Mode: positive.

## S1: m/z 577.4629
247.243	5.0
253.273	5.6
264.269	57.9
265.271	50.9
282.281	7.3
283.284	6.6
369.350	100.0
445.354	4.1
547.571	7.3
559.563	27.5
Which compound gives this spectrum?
C39H61O3+; most likely C39H60O3 as [M+H]+. No structure assigned. Retention time: 482 s.

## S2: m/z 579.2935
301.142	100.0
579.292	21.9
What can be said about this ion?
The ion is C32H44NaO8+. A better scan would help confirm this. Confidence 0.93. Retention time: 482 s.

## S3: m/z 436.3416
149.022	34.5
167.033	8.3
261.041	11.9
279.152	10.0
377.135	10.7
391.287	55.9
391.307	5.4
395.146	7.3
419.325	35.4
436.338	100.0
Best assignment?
Ion formula probably C26H46NO4+. Class: Benzene and substituted derivatives. A better scan would help confirm this. Confidence 0.88. Retention time: 487 s.
Annotated peaks: 436.338 precursor | 391.287 C24H39O4+ | 167.033 C8H7O4+ | 149.022 C8H5O3+
Chance of each structure for C26H42O4 [M+NH4]+: Diisononyl phthalate, CC(C)CCCCCCOC(=O)c1ccccc1C(=O)OCCCCCCC(C)C (0.15) | Octyl decyl phthalate, CCCCCCCCCCOC(=O)c1ccccc1C(=O)OCCCCCCCC (0.06) | Dinonyl phthalate, CCCCCCCCCOC(=O)c1ccccc1C(=O)OCCCCCCCCC (0.05) | CCCCCCCCCCOC(=O)c1ccccc1C(=O)OC(C)CCCC(C)C (0.04) | 1-O-decyl 2-O-(2-propylpentyl) benzene-1,2-dicarboxylate, CCCCCCCCCCOC(=O)c1ccccc1C(=O)OCC(CCC)CCC (0.03) | other (0.67)

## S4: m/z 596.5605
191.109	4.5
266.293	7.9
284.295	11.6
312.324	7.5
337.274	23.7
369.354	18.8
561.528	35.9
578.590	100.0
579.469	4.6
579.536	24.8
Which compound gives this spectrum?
The ion is C37H74NO4+. Retention time: 492 s.

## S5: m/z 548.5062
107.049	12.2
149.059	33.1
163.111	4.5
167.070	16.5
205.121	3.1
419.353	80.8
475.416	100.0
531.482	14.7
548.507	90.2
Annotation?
[M+NH4]+ of C35H62O3; probably Irganox 1076, CCCCCCCCCCCCCCCCCCOC(=O)CCc1cc(C(C)(C)C)c(O)c(C(C)(C)C)c1 or a near isomer. Class: Fatty Acyls. Confidence 0.77. Retention time: 495 s.
Annotated peaks: 548.507 precursor | 531.482 C35H63O3+ | 475.416 C31H55O3+ | 419.353 C27H47O3+ | 167.070 C9H11O3+ | 163.111 C11H15O+ | 149.059 C9H9O2+ | 107.049 C7H7O+
Chance of each structure for C35H62O3 [M+NH4]+: Irganox 1076, CCCCCCCCCCCCCCCCCCOC(=O)CCc1cc(C(C)(C)C)c(O)c(C(C)(C)C)c1 (0.77) | octadecyl 3-(2,3-ditert-butyl-4-hydroxyphenyl)propanoate, CCCCCCCCCCCCCCCCCCOC(=O)CCc1ccc(O)c(C(C)(C)C)c1C(C)(C)C (0.03) | other (0.20)

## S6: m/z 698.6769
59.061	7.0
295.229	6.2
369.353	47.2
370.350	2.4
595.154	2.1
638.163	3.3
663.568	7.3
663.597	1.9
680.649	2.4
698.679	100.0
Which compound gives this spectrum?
[M+NH4]+ of C47H84O2; a weak lead is CCCCCCCCCCCCCCCCCCCC(=O)OC1CCC2(C)C(=CCC3C2CCC2(C)C(C(C)CCCC(C)C)CCC32)C1 or something close to it. A better scan would help confirm this. Confidence 0.69. Retention time: 497 s.
Annotated peaks: 698.679 precursor | 370.350 C26H44N+ | 369.353 C27H45+
Chance of each structure for C47H84O2 [M+NH4]+: CCCCCCCCCCCCCCCCCCCC(=O)OC1CCC2(C)C(=CCC3C2CCC2(C)C(C(C)CCCC(C)C)CCC32)C1 (0.29) | other (0.71)

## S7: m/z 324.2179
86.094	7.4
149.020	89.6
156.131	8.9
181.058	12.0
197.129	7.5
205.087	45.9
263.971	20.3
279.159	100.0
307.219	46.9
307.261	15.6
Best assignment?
Ion formula probably C18H30NO4+. A better scan would help confirm this. Retention time: 500 s.

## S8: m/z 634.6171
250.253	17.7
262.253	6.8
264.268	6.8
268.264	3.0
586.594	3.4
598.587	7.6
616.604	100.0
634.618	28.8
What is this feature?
C41H80NO3+; most likely C41H79NO3 as [M+H]+. No structure assigned. Class: Sphingolipids. Confidence 0.99. Retention time: 501 s.
Annotated peaks: 634.618 precursor | 616.604 C41H78NO2+ | 598.587 C41H76NO+ | 264.268 C18H34N+ | 262.253 C18H32N+ | 250.253 C17H32N+

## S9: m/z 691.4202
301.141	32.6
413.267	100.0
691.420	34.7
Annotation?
The ion is C40H60NaO8+. A better scan would help confirm this. Confidence 0.92. Retention time: 506 s.

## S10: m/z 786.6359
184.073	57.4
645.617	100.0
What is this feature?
Ion formula probably C45H89NO7P+. Confidence 0.64. Retention time: 507 s.
Annotated peaks: 645.617 C43H81O3+ | 184.073 C5H15NO4P+

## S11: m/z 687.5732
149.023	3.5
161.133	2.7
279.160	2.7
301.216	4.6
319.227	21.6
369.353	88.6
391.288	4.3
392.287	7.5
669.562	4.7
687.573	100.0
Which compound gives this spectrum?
C47H75O3+; most likely C47H74O3 as [M+H]+. No structure assigned. Class: Steroids and steroid derivatives. A better scan would help confirm this. Confidence 0.85. Retention time: 515 s.
Annotated peaks: 687.573 precursor | 669.562 C47H73O2+ | 369.353 C27H45+ | 319.227 C20H31O3+ | 301.216 C20H29O2+

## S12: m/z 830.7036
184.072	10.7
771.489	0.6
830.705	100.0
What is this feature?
Likely the lipid PC O-40:1 (C48H96NO7P, [M+H]+). Confidence 0.82. Retention time: 519 s.
Annotated peaks: 830.705 precursor | 184.072 C5H15NO4P+

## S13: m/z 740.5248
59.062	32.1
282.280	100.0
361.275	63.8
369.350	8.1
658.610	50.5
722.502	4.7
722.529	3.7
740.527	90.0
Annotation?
Ion formula probably C39H76NNaO8P+. Another ion of the same compound would help confirm this. Confidence 0.68. Retention time: 523 s.
Annotated peaks: 740.527 precursor | 282.280 C18H36NO+

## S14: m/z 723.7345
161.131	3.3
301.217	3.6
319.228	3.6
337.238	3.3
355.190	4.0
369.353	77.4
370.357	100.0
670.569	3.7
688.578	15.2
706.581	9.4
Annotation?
Ranked ion formulas (unconfirmed): C46H95N2O3+ 0.23. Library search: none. Retention time: 528 s.

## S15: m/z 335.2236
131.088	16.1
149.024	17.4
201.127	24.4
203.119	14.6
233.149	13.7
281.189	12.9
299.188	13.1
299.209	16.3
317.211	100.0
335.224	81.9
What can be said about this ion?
C20H31O4+; most likely C20H30O4 as [M+H]+. No structure assigned. Class: Fatty Acyls. Confidence 0.73. Retention time: 530 s.
Annotated peaks: 335.224 precursor | 317.211 C20H29O3+ | 281.189 C20H25O+ | 201.127 C14H17O+ | 149.024 C8H5O3+

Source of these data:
Sample origin: Mus musculus
Time: 24 weeks of age
Treatment: high-fat diet
Material: plasma
Strain: C57BL/6
Study: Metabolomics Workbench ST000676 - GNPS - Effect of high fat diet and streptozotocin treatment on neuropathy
